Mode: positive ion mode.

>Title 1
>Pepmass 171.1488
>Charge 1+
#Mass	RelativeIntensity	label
171.1493	1.000	precursor
158.0173	0.024
157.0179	0.041
153.0903	0.013
125.0968	0.014
111.9691	0.012
111.0444	0.018
93.0579	0.016
92.0496	0.022	C6H6N+ loss of C3H13NO
89.0716	0.415	C3H9N2O+ loss of C6H10
83.0862	0.037	C6H11+ loss of C3H8N2O
72.0452	0.173	C3H6NO+ loss of C6H13N
69.0707	0.015
55.0552	0.013
//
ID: Tentatively 3-Cyclohexyl-1,1-dimethylurea, CN(C)C(=O)NC1CCCCC1 (C9H18N2O, [M+H]+). Retention time: 245 s. CE 30.
Possible structures for C9H18N2O [M+H]+ (probability): 3-Cyclohexyl-1,1-dimethylurea, CN(C)C(=O)NC1CCCCC1, p=0.64; not listed, p=0.36

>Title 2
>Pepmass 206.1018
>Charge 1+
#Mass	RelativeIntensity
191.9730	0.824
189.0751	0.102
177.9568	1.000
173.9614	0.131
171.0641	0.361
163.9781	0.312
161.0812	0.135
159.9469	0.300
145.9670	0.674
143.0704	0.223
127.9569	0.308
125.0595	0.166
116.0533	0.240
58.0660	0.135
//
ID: Ion C8H16NO5+, likely [M+NH4]+ of C8H12O5; structure open. Some main peaks are unassigned, so the spectrum may be mixed. Retention time: 245 s. CE 30.

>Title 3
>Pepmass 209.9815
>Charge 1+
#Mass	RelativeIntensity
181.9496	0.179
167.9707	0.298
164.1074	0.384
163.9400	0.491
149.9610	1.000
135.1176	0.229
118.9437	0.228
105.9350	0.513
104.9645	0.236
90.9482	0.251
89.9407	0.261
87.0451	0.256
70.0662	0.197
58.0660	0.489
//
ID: Reads as inorganic or metal-containing ion. Retention time: 245 s. CE 30.

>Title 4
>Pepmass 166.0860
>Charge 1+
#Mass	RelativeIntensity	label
166.0871	0.089	precursor
149.0596	0.023
132.9586	0.038
131.0497	0.038
121.0847	0.036
120.0813	1.000	C8H10N+ phenylalanine immonium
104.9634	0.065
88.9689	0.067
//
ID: [M+H]+ of C9H11NO2, probably Phenylalanine, NC(Cc1ccccc1)C(=O)O. A better scan would help confirm this. Retention time: 246 s. CE 30.
Possible structures for C9H11NO2 [M+H]+ (probability): Phenylalanine, NC(Cc1ccccc1)C(=O)O, p=0.82; not listed, p=0.18

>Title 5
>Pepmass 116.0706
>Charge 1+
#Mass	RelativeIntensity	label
116.0709	0.845	precursor
102.9708	0.076
99.0443	0.069	C5H7O2+ loss of NH3
98.0589	0.039
88.0761	0.948	C4H10NO+ loss of CO
84.9604	0.718
84.0453	0.209	C4H6NO+ loss of CH4O
72.0452	0.784	C3H6NO+ loss of C2H4O
71.0499	0.102	C4H7O+ loss of CH3NO
70.0662	1.000	C4H8N+ loss of CH2O2
56.9053	0.035
56.0503	0.117	C3H6N+ loss of C2H4O2
55.0552	0.050	C4H7+ loss of CH3NO2
//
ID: Ion C5H10NO2+, likely [M+H]+ of C5H9NO2; structure open. Retention time: 246 s. CE 30.

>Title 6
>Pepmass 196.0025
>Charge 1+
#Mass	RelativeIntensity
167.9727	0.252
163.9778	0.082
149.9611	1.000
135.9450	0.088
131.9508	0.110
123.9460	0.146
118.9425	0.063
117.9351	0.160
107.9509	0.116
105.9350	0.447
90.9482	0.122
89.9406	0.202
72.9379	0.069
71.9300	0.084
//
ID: Reads as inorganic or metal-containing ion. Retention time: 246 s. CE 30.

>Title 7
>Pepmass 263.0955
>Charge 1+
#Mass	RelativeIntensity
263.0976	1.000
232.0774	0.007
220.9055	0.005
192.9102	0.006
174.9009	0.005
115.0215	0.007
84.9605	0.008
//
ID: Tentative composition C12H15N4OS+. A better scan would help confirm this. Retention time: 247 s. CE 30.

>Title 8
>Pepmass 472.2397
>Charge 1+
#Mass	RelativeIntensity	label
472.2419	0.058	precursor
399.2052	0.033
375.1853	0.040
346.0398	0.033
339.1657	0.050
245.1311	0.033
244.1293	0.240	C10H18N3O4+
226.1182	0.419
129.1024	1.000	C6H13N2O+
116.0711	0.036
114.0553	0.038
88.0402	0.033
84.0813	0.109	C5H10N+
70.0657	0.028
//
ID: Tentatively CC(=O)NC(C)C(=O)NC(CC(=O)O)C(=O)NC(CCCCN)C(=O)N1CCCC1C(=O)O or a related isomer (C20H33N5O8, [M+H]+). Retention time: 249 s. CE 30.
Possible structures for C20H33N5O8 [M+H]+ (probability): CC(=O)NC(C)C(=O)NC(CC(=O)O)C(=O)NC(CCCCN)C(=O)N1CCCC1C(=O)O, p=0.54; not listed, p=0.46

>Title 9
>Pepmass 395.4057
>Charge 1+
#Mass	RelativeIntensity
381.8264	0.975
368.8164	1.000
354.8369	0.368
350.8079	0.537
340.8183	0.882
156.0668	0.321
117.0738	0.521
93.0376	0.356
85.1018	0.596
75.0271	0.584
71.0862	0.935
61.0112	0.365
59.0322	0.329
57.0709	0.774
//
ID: By mass alone: 85.1018 C6H13+, 71.0862 C5H11+. No confident formula. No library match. Retention time: 249 s. CE 30.

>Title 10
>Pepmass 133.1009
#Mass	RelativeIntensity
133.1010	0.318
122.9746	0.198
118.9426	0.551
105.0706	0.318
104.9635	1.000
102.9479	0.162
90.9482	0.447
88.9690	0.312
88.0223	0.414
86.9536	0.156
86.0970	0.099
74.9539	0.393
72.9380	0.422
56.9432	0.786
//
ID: Reads as inorganic or metal-containing ion. Retention time: 250 s. CE 30.

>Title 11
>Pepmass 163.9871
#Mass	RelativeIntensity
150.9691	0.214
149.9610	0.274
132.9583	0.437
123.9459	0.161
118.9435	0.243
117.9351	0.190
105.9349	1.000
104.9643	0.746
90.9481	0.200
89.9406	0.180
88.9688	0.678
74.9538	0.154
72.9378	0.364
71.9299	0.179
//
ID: Reads as inorganic or metal-containing ion. Retention time: 251 s. CE 30.

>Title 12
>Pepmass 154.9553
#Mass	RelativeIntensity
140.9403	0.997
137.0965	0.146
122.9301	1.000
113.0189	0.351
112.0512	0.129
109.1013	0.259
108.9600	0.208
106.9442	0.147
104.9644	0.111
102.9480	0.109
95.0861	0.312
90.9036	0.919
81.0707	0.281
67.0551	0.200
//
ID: Precursor loses CH4O to 122.9301. No confident formula. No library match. Retention time: 251 s. CE 30.

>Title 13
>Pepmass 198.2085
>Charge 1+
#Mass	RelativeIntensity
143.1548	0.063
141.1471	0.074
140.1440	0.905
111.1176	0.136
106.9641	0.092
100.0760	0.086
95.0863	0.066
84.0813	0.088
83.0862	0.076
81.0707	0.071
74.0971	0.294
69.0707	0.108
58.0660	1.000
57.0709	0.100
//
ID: By mass alone: 143.1548 C8H19N2+, 140.1440 C9H18N+. No confident formula. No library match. Retention time: 251 s. CE 30.

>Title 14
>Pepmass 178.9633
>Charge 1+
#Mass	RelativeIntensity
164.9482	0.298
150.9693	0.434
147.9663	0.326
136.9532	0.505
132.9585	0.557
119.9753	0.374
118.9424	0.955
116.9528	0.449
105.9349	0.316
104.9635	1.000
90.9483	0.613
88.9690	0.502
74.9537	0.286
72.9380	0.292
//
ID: Reads as inorganic or metal-containing ion. Retention time: 254 s. CE 30.

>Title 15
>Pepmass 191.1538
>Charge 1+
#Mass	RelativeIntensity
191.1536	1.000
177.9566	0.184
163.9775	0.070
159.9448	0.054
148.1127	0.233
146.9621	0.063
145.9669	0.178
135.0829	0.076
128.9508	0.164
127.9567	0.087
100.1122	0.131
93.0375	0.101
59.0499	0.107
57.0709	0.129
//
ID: By mass alone: 148.1127 C10H14N+, 100.1122 C6H14N+. No confident formula. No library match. Retention time: 254 s. CE 30.

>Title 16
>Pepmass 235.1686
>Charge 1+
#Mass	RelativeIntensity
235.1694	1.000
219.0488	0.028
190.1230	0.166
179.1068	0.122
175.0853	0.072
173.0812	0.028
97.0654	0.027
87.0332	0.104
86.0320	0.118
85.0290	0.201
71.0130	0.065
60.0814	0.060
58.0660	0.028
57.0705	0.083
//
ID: Tentative composition C15H23O2+. Retention time: 254 s. CE 30.

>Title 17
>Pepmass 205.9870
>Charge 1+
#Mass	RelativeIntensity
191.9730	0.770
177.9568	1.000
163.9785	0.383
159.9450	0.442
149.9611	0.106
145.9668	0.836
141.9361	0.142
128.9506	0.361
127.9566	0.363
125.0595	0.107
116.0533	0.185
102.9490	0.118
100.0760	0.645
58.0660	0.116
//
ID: Reads as inorganic or metal-containing ion. Retention time: 255 s. CE 30.

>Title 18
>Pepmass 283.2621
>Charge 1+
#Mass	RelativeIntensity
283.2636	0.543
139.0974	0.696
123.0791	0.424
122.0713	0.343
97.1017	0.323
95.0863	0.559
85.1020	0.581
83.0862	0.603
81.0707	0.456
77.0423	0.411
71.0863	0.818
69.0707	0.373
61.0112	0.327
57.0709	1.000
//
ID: By mass alone: 97.1017 C7H13+, 95.0863 C7H11+, 85.1020 C6H13+, 83.0862 C6H11+, 81.0707 C6H9+, 71.0863 C5H11+, 69.0707 C5H9+. No confident formula. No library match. The spectrum may be mixed. Retention time: 255 s. CE 30.

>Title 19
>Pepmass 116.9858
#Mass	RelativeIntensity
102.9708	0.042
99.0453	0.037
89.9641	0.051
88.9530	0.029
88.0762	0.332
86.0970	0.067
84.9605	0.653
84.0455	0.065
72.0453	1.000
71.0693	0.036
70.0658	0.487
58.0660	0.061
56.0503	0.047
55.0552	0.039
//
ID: Precursor loses CH4O to 84.9605. No confident formula. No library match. Retention time: 255 s. CE 30.

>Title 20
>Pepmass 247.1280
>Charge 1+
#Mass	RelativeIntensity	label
229.1183	0.100	C10H17N2O4+ loss of H2O
212.0912	0.639
201.1224	1.000
187.1077	0.591	C8H15N2O3+ loss of C2H4O2
184.0984	0.097	C9H14NO3+ loss of CH5NO2
183.1125	0.177	C9H15N2O2+ loss of CH2O2 + H2O
166.0869	0.777	C9H12NO2+ loss of CH7NO3
156.1021	0.117	C8H14NO2+ loss of C2H5NO3
155.1188	0.078	C8H15N2O+ loss of C2H4O4
141.1023	0.482	C7H13N2O+
132.1018	0.942	C6H14NO2+
88.0401	0.388	C3H6NO2+
87.0559	0.224	C3H7N2O+
86.0970	0.823	C5H12N+
//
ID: Tentatively aspartylleucine, CC(C)CC(NC(=O)C(N)CC(=O)O)C(=O)O or a related isomer (C10H18N2O5, [M+H]+). Retention time: 256 s. CE 30.
Possible structures for C10H18N2O5 [M+H]+ (probability): aspartylleucine, CC(C)CC(NC(=O)C(N)CC(=O)O)C(=O)O, p=0.64; Asp-Ile, CCC(C)C(NC(=O)C(N)CC(=O)O)C(=O)O, p=0.08; not listed, p=0.28

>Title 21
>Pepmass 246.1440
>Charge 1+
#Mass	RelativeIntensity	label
229.1176	0.207
212.0912	1.000
201.1225	0.251
200.1386	0.223
187.1078	0.722	C8H15N2O3+ loss of C2H5NO
183.1117	0.144
169.0978	0.069	C8H13N2O2+ loss of C2H7NO2
166.0869	0.902	C9H12NO2+ loss of CH8N2O2
141.1024	0.398	C7H13N2O+
132.1017	0.427	C6H14NO2+
88.0401	0.129	C3H6NO2+
87.0558	0.457	C3H7N2O+
86.0970	0.377	C5H12N+
69.0705	0.073	C5H9+
//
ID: Ion C10H20N3O4+, likely [M+H]+ of C10H19N3O4; structure open. Likely class: Carboxylic acids and derivatives. Retention time: 257 s. CE 30.
Possible structures for C10H19N3O4 [M+H]+ (probability): Asparaginyl-Isoleucine, CCC(C)C(NC(=O)C(N)CC(N)=O)C(=O)O, p=0.18; Asn-Leu, CC(C)CC(NC(=O)C(N)CC(N)=O)C(=O)O, p=0.04; not listed, p=0.78

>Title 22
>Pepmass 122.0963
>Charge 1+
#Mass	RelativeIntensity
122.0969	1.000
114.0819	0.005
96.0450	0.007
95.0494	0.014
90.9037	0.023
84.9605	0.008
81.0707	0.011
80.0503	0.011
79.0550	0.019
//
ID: The ion is C8H12N+. Retention time: 257 s. CE 30.

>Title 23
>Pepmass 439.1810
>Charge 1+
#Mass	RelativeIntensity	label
421.1716	0.331
293.1123	0.231
258.1098	0.226	C10H16N3O5+
241.0827	0.195	C10H13N2O5+
240.0988	0.544	C10H14N3O4+
230.1147	0.288	C9H16N3O4+
213.0877	0.312	C9H13N2O4+
212.1028	0.779	C9H14N3O3+
195.0778	0.343	C9H11N2O3+
182.0821	1.000	C9H12NO3+
165.0543	0.482
136.0757	0.533	C8H10NO+
84.0453	0.318	C4H6NO+
83.0608	0.184	C4H7N2+
//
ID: Tentatively Gln-Glu-Tyr, NC(=O)CCC(N)C(=O)NC(CCC(=O)O)C(=O)NC(Cc1ccc(O)cc1)C(=O)O or a related isomer (C19H26N4O8, [M+H]+). Retention time: 258 s. CE 30.
Possible structures for C19H26N4O8 [M+H]+ (probability): Gln-Glu-Tyr, NC(=O)CCC(N)C(=O)NC(CCC(=O)O)C(=O)NC(Cc1ccc(O)cc1)C(=O)O, p=0.41; Glu-Gln-Tyr, NC(=O)CCC(NC(=O)C(N)CCC(=O)O)C(=O)NC(Cc1ccc(O)cc1)C(=O)O, p=0.15; not listed, p=0.44

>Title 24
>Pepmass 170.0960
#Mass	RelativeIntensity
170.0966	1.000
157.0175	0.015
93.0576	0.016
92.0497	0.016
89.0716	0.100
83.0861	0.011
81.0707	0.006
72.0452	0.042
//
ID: The ion is C12H12N+. Retention time: 258 s. CE 30.

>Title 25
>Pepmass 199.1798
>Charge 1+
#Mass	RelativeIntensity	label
199.1811	0.642	precursor
140.1439	0.393	C9H18N+ loss of C2H5NO
117.0666	0.102
111.1178	0.279	C8H15+ loss of C3H8N2O
100.0761	0.312	C5H10NO+ loss of C6H13N
95.0863	0.095	C7H11+
83.0862	0.161	C6H11+
81.0707	0.092	C6H9+
74.0972	1.000	C4H12N+
72.0451	0.315	C3H6NO+
71.0499	0.082	C4H7O+
69.0708	0.241	C5H9+
58.0660	0.591	C3H8N+
55.0552	0.083	C4H7+
//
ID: Tentative composition C11H23N2O+. Retention time: 259 s. CE 30.

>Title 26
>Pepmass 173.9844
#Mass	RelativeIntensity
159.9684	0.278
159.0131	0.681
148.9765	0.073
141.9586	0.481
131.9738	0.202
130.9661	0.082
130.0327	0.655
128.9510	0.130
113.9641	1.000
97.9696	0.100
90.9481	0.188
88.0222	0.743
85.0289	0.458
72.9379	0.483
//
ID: Reads as inorganic or metal-containing ion. Retention time: 259 s. CE 30.

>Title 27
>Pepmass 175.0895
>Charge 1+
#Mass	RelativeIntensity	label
175.0897	0.142	precursor
161.9691	0.023
161.0093	0.037
132.9674	0.031
130.0326	0.906	C5H8NOS+ loss of C2H7N
117.9800	0.062
116.9718	0.029
115.9642	0.047
114.9571	0.081
113.9641	0.022
98.9604	0.024
88.0222	1.000	C3H6NS+ loss of C4H9NO
72.9379	0.024
//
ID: Ion C7H15N2OS+, likely [M+H]+ of C7H14N2OS; structure open. Retention time: 259 s. CE 30.
Possible structures for C7H14N2OS [M+H]+ (probability): N,N-dimethylmorpholine-4-carbothioamide, CN(C)C(=S)N1CCOCC1, p=0.37; not listed, p=0.63

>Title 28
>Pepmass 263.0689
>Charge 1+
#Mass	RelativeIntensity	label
263.0694	0.290	precursor
245.0580	0.392
220.9055	0.128
217.0638	0.144
200.0369	0.138
199.0717	0.183	C8H11N2O4+ loss of CH4OS
198.1320	0.139
176.0384	0.129	C6H10NO3S+ loss of C3H5NO2
130.0328	0.843	C5H8NOS+
114.0380	0.583	C5H8NS+
106.0499	1.000	C3H8NO3+
84.9605	0.272
84.0448	0.340	C4H6NO+
60.0452	0.281	C2H6NO+
//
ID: Ion C9H15N2O5S+, likely [M+H]+ of C9H14N2O5S; structure open. Retention time: 259 s. CE 30.

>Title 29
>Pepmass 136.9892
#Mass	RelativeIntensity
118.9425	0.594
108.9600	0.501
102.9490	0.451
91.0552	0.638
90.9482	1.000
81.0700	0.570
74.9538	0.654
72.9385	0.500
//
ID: Reads as inorganic or metal-containing ion. Retention time: 259 s. CE 30.

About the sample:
Sample origin: Homo sapiens
Instrument: Agilent 6545 QTOF
This injection: extract: 80% methanol; genotype: control (empty vector); strain: MDA-MB-231; material: breast cancer cells; chromatography: Reversed phase; Agilent InfityLab Poroshell 120 SB-C18 (100 x 2.1mm, 2.7um)
Project: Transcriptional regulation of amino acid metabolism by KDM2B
